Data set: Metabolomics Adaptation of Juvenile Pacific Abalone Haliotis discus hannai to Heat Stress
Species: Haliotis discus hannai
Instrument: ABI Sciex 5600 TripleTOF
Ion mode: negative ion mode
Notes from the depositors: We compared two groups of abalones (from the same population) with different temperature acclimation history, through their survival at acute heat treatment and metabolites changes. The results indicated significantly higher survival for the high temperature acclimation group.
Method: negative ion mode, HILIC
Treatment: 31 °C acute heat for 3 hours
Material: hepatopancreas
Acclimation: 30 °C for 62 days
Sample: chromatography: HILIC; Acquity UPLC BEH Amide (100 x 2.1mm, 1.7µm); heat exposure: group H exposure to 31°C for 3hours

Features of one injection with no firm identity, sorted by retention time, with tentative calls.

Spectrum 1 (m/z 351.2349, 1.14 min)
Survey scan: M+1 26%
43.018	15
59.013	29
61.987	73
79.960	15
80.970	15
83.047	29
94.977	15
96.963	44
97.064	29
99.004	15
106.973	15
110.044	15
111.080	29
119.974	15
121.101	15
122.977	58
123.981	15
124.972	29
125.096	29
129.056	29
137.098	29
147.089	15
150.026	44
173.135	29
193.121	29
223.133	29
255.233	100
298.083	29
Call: By mass alone: 173.135 C13H17-, 59.013 C2H3O2-, 43.018 C2H3O-.

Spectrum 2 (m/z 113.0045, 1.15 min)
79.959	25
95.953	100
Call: Reads as inorganic or metal-containing ion.

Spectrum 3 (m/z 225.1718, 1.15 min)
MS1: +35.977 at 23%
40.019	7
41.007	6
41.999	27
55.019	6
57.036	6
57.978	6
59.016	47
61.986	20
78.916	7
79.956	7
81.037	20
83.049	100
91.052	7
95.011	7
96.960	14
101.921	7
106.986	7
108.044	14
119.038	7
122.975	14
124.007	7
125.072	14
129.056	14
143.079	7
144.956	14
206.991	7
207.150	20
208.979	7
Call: By mass alone: 40.019 C2H2N-.

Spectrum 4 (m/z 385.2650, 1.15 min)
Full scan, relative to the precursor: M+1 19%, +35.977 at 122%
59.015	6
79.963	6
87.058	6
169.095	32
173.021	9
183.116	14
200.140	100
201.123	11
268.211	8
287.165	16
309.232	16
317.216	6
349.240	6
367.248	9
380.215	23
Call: By mass alone: 87.058 C3H7N2O-, 59.015 C2H3O2-.

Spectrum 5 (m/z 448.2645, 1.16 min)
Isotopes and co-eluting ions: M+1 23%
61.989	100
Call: Tentative formulas, best first: C20H38N3O8- 0.17.

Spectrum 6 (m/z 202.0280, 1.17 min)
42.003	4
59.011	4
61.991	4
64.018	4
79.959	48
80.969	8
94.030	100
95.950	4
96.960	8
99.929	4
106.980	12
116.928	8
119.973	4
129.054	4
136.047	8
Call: Tentative formulas, best first: C6H8N3O3S- 0.23.

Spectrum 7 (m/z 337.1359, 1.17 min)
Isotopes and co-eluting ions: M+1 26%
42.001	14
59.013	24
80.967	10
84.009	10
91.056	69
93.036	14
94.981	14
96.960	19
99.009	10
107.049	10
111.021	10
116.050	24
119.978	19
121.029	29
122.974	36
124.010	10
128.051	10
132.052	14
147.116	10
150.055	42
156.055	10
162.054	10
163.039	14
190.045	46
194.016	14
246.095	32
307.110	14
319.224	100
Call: By mass alone: 84.009 C3H2NO2-, 59.013 C2H3O2-.

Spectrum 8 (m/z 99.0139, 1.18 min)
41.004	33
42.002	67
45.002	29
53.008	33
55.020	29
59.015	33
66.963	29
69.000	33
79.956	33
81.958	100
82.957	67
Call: Reads as inorganic or metal-containing ion. A better scan would help confirm this.

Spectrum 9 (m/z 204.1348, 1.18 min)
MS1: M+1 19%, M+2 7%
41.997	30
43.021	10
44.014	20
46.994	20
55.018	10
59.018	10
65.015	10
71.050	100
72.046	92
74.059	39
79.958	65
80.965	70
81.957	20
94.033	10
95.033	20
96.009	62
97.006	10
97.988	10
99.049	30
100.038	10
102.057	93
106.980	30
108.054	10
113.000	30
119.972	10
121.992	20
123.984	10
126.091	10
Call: By mass alone: 102.057 C4H8NO2-, 72.046 C3H6NO-, 55.018 C3H3O-. Tentative formulas, best first: C8H18N3O3- 0.10.

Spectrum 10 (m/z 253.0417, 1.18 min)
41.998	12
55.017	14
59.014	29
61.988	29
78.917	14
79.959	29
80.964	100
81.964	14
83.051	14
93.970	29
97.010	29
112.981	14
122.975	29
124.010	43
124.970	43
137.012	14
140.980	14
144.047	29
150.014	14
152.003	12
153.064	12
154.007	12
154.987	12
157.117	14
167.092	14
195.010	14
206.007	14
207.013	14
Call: By mass alone: 59.014 C2H3O2-.

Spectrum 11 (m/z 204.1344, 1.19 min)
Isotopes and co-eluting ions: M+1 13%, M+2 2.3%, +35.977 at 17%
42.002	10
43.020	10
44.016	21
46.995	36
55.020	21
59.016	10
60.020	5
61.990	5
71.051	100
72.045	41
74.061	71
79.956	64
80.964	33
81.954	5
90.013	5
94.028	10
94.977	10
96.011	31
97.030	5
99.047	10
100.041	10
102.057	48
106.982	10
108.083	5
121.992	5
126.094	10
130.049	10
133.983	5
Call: By mass alone: 102.057 C4H8NO2-, 74.061 C3H8NO-, 72.045 C3H6NO-, 43.020 C2H3O-.

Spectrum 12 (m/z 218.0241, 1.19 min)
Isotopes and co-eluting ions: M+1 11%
79.956	50
80.965	100	HO3S-
106.980	14	C2H3O3S-
110.025	93	C5H4NO2-
124.009	5	C2H6NO3S- (loss of C4H2N2O)
136.042	10
138.055	14
162.027	5
189.008	11
190.014	5
Call: C6H8N3O4S-; most likely C6H9N3O4S as [M-H]-. No structure assigned.

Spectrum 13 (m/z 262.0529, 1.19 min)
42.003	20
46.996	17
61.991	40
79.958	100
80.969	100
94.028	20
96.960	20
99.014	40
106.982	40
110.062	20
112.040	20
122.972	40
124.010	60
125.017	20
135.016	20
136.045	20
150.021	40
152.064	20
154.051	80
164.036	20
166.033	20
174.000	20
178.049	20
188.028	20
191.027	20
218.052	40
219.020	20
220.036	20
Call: Unassigned.

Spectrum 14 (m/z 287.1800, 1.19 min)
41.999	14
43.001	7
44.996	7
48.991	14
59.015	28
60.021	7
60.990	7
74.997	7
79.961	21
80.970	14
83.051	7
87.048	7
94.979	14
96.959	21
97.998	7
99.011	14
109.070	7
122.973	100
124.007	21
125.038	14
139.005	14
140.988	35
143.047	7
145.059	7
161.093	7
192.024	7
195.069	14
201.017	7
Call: By mass alone: 59.015 C2H3O2-.

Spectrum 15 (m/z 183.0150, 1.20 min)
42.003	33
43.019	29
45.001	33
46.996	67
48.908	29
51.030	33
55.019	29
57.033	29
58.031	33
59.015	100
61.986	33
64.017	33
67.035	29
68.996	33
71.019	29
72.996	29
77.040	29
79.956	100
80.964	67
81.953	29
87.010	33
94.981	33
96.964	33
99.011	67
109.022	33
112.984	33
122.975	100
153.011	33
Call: Ion formula probably C5H3N4O4-. The call may need more than this one scan. Much of the strong signal is not assigned to this ion.

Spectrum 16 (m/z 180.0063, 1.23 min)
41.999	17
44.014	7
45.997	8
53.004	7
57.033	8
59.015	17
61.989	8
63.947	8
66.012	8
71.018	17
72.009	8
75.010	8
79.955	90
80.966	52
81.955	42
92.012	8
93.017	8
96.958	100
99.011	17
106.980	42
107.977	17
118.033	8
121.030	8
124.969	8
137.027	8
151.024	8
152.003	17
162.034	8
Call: By mass alone: 75.010 C2H3O3-, 72.009 C2H2NO2-, 59.015 C2H3O2-.

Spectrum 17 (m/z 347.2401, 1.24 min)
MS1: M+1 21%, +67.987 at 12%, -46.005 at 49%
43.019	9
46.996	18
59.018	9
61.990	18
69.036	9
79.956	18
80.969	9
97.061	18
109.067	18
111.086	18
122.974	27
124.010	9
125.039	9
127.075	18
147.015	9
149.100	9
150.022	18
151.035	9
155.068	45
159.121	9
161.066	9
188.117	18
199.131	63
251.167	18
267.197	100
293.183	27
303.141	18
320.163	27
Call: By mass alone: 69.036 C4H5O-, 43.019 C2H3O-.

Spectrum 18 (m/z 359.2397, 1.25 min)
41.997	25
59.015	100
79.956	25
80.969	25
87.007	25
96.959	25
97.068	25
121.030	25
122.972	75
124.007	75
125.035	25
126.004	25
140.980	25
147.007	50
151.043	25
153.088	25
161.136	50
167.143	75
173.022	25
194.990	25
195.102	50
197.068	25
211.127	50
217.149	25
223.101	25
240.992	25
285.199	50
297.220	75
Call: By mass alone: 161.136 C12H17-, 59.015 C2H3O2-.

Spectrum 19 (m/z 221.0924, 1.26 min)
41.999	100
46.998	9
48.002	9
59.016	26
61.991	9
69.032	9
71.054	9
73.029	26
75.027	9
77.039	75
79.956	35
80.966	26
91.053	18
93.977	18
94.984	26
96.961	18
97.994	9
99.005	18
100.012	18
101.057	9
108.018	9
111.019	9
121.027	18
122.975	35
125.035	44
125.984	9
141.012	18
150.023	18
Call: By mass alone: 111.019 C4H3N2O2-, 73.029 C3H5O2-.
